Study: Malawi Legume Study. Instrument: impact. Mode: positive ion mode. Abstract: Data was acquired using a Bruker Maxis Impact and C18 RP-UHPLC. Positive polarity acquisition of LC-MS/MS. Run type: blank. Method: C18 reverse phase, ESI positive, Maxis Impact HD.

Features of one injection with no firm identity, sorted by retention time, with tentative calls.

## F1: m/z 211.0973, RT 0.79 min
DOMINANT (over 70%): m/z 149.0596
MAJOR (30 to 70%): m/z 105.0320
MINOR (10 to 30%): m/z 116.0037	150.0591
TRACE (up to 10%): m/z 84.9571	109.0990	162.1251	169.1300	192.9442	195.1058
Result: Tentatively 2-(2-Hydroxyethoxy)ethyl benzoate, O=C(OCCOCCO)c1ccccc1 (C11H14O4, [M+H]+). Likely class: Benzene and substituted derivatives. This scan alone may not settle the call.
Possible structures for C11H14O4 [M+H]+ (probability): 2-(2-Hydroxyethoxy)ethyl benzoate, O=C(OCCOCCO)c1ccccc1 66% | not listed 34%

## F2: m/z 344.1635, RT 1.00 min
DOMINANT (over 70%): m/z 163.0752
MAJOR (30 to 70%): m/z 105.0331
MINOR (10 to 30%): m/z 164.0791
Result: Candidate ion formulas, none certain: C15H26N3O4S+ (72% of fragment height).

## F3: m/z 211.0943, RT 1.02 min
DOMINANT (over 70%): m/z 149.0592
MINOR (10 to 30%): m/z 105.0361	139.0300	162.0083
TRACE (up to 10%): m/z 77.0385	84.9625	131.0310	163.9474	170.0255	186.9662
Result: Unknown.

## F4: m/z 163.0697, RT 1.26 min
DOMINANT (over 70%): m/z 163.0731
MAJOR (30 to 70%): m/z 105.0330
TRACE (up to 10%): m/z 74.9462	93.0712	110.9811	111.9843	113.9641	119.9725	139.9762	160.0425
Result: No confident match or formula.

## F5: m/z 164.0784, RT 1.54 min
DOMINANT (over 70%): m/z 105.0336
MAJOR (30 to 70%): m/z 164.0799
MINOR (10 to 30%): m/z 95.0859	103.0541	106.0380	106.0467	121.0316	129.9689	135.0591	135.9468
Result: Best ion formula, uncertain: C10H11O2+. What was isolated is the M+1 isotope of that ion.

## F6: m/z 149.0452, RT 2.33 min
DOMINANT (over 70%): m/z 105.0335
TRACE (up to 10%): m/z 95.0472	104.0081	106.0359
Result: Candidate ion formulas, none certain: C6H5N4O+ (61% of fragment height).

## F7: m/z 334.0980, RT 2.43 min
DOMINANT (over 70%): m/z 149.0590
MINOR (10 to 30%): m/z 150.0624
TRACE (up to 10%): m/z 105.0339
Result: Not annotated.

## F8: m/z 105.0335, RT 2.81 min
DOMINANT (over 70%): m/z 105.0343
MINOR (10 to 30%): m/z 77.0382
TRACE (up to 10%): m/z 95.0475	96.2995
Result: Losses from the precursor: CO to 77.0382. Best ion formula, uncertain: C7H5O+. This scan alone may not settle the call.

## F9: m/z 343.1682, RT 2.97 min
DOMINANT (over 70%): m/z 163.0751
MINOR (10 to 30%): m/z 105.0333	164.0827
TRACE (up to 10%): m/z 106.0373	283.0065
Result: Candidate ion formulas, none certain: C16H27N2O4S+ (73% of fragment height).

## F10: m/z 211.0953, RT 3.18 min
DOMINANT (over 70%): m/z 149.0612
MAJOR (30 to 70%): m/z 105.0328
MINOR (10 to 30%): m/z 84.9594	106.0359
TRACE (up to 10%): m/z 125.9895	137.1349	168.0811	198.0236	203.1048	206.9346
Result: Best ion formula, uncertain: C11H15O4+. This spectrum alone may not be enough to confirm it. Some main peaks are unassigned, so the spectrum may be mixed.

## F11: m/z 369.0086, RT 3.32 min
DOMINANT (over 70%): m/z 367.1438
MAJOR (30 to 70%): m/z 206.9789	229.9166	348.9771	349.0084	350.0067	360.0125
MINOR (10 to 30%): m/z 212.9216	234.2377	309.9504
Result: No annotation.

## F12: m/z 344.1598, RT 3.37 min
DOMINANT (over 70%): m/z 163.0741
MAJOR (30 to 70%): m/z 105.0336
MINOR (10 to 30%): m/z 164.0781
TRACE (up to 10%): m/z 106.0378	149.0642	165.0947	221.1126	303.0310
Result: Candidate ion formulas, none certain: C18H22N3O4+ (65% of fragment height). The first would be C18H21N3O4 as [M+H]+.

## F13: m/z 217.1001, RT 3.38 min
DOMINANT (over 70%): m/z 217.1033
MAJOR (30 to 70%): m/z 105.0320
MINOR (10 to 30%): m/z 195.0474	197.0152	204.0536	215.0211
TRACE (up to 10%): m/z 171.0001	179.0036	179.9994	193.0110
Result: No annotation.

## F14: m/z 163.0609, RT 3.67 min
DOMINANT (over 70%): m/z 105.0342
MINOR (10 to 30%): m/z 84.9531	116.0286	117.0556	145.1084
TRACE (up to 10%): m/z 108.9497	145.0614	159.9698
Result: Losses from the precursor: CH2O2 to 117.0556. Candidate ion formulas, none certain: C7H7N4O+ (31% of fragment height).

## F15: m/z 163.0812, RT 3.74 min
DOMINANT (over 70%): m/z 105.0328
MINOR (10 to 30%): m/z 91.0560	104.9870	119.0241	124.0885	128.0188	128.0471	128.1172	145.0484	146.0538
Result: Losses from the precursor: NH3 to 146.0538.

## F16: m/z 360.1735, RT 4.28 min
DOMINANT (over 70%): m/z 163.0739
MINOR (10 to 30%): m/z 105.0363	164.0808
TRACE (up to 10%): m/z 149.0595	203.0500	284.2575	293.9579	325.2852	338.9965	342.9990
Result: Candidate ion formulas, none certain: C19H26N3O2S+ (44% of fragment height).

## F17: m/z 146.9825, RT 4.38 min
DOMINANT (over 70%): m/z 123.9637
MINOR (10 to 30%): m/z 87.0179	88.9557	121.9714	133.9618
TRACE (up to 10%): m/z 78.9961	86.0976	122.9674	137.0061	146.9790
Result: Reads as inorganic or metal-containing ion.

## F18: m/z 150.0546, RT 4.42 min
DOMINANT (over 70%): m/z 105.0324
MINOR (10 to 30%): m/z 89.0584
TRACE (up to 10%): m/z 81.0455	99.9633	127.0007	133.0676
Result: Losses from the precursor: CH3NO to 105.0324. Candidate ion formulas, none certain: C8H8NO2+ (40% of fragment height).

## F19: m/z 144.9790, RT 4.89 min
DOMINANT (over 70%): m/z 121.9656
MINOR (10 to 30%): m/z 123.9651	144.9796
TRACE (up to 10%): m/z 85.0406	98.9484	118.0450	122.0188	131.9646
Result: Reads as inorganic or metal-containing ion.

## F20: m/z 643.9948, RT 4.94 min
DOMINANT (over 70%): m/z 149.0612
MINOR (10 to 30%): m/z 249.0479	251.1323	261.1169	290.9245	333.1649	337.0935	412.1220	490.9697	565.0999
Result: No annotation.

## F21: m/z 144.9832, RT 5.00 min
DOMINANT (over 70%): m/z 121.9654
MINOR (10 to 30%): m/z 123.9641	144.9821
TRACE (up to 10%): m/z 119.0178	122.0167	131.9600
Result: Reads as inorganic or metal-containing ion.

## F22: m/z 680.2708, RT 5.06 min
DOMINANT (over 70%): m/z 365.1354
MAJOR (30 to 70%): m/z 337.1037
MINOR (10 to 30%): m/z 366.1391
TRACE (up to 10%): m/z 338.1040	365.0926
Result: Candidate ion formulas, none certain: C36H42NO12+ (90% of fragment height).

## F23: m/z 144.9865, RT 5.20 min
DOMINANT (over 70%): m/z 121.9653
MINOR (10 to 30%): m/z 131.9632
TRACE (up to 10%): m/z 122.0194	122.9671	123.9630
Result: Reads as inorganic or metal-containing ion.

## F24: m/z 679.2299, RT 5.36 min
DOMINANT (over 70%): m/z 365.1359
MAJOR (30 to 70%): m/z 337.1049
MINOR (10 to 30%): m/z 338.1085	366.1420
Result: Candidate ion formulas, none certain: C26H39N4O17+ (90% of fragment height).

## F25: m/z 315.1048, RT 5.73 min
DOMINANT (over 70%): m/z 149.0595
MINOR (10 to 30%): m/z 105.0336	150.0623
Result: Unassigned.

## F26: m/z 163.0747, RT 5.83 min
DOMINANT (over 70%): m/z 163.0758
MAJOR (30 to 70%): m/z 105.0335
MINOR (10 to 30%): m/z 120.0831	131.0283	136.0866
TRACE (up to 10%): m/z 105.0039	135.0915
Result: C10H11O2+; most likely C10H10O2 as [M+H]+. No structure assigned.
Possible structures for C10H10O2 [M+H]+ (probability): Benzoylacetone, CC(=O)CC(=O)c1ccccc1 25% | Allyl benzoate, C=CCOC(=O)c1ccccc1 7% | [6-(2-methoxyethenyl)cyclohexa-2,4-dien-1-ylidene]methanone, COC=CC1C=CC=CC1=C=O 3% | not listed 65%

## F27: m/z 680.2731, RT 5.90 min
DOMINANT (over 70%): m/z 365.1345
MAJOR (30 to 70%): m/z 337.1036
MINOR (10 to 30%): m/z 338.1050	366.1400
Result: Candidate ion formulas, none certain: C36H42NO12+ (76% of fragment height).

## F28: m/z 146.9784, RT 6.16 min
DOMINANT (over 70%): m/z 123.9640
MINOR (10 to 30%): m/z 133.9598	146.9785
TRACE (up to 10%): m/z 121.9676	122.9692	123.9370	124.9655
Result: Reads as inorganic or metal-containing ion.

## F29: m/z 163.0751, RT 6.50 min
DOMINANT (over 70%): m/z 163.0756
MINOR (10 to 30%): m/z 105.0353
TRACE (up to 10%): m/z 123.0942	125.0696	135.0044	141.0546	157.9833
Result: C10H11O2+; most likely C10H10O2 as [M+H]+. No structure assigned.

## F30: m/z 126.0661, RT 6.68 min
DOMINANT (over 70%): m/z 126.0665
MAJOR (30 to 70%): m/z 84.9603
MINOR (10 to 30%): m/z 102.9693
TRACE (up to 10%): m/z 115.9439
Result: C5H8N3O+; most likely C5H7N3O as [M+H]+. No structure assigned.
